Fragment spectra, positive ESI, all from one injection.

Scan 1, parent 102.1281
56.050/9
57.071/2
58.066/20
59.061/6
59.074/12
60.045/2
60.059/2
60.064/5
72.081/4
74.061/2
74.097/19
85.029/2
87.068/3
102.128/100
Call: Tentatively Triethylamine, CCN(CC)CC (C6H15N, [M+H]+). Class: Organonitrogen compounds. Eluted at 688 s.
Chance of each structure for C6H15N [M+H]+: Triethylamine, CCN(CC)CC: 58% | N,N-dimethylbutylamine, CCCCN(C)C: 4% | hexylamine, CCCCCCN: 3% | something else: 35%
Assigned peaks: 57.071 C4H9+ loss of C2H7N | 58.066 C3H8N+ loss of C3H8 | 72.081 C4H10N+ loss of C2H6 | 74.097 C4H12N+ loss of C2H4 | 102.128 C6H16N+ precursor

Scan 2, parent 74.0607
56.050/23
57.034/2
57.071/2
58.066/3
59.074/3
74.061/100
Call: Ion formula probably C3H8NO+. Eluted at 687 s.
Chance of each structure for C3H7NO [M+H]+: 2-aminoprop-2-en-1-ol, C=C(N)CO: 15% | N-Methylacetamide, CNC(C)=O: 11% | Propanamide, CCC(N)=O: 9% | 3-aminoprop-2-en-1-ol, NC=CCO: 8% | Aminoacetone, CC(=O)CN: 7% | something else: 50%
Assigned peaks: 56.050 C3H6N+ loss of H2O | 57.034 C3H5O+ loss of NH3 | 74.061 C3H8NO+ precursor

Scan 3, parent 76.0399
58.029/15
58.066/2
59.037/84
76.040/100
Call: Ion formula probably C2H6NO2+. Eluted at 687 s.
Chance of each structure for C2H5NO2 [M+H]+: N,N-dihydroxyethenamine, C=CN(O)O: 11% | Glycine, NCC(=O)O: 8% | Nitroethane, CC[N+](=O)[O-]: 6% | 2-hydroxyacetamide, NC(=O)CO: 5% | Acetohydroxamic acid, CC(=O)NO: 4% | something else: 66%
Assigned peaks: 58.029 C2H4NO+ loss of H2O | 76.040 C2H6NO2+ precursor

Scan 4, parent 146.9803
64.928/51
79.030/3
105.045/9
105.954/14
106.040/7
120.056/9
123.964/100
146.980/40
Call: Likely magnesium adduct ion: MgC2H4N2O2Cl+. Eluted at 693 s.

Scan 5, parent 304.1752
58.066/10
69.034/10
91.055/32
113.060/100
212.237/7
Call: [M+NH4]+ of C14H22O6, probably C=C(C)C(=O)OCCOCCOCCOC(=O)C(=C)C. Eluted at 686 s.
Chance of each structure for C14H22O6 [M+NH4]+: C=C(C)C(=O)OCCOCCOCCOC(=O)C(=C)C: 75% | something else: 25%
Assigned peaks: 69.034 C4H5O+ from *C(=O)C(=C)C | 91.055 C7H7+ | 113.060 C6H9O2+ from *CCOC(=O)C(=C)C

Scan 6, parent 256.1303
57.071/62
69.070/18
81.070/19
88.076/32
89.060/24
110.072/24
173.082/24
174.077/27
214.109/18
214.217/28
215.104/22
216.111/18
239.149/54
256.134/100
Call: Ion formula probably C12H14N7+. A better scan would help confirm this. Eluted at 692 s.
Assigned peaks: 57.071 C4H9+ | 69.070 C5H9+ | 81.070 C6H9+ | 110.072 C5H8N3+ | 173.082 C9H9N4+ loss of C3H5N3 | 174.077 C8H8N5+ loss of C4H6N2 | 214.109 C11H12N5+ loss of CH2N2 | 215.104 C10H11N6+ loss of C2H3N | 216.111 C10H12N6+• | 256.134 C12H14N7+ precursor

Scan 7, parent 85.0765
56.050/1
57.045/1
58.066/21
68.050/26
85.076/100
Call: C4H9N2+; most likely C4H8N2 as [M+H]+. No structure assigned. Eluted at 693 s.
Chance of each structure for C4H8N2 [M+H]+: 4-aminobutanenitrile, N#CCCCN: 11% | 2-methylpropane-1,3-diimine, CC(C=N)C=N: 4% | something else: 85%
Assigned peaks: 56.050 C3H6N+ loss of CH3N | 58.066 C3H8N+ loss of HCN | 68.050 C4H6N+ loss of NH3 | 85.076 C4H9N2+ precursor

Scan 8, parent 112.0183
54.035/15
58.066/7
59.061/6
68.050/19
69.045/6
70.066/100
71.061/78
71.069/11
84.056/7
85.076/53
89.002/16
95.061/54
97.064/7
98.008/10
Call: No confident formula. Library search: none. Eluted at 691 s.

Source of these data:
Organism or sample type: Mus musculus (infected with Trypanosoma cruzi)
MS platform: Q Exactive
Sample: latitude and longitude as deposited: 35.19 N, 97.44 W; health: chronic Chagas disease; method: polar C18, positive mode, Q Exactive; extract: methanol (100%); treatment: carnitine; material: blood plasma
Study: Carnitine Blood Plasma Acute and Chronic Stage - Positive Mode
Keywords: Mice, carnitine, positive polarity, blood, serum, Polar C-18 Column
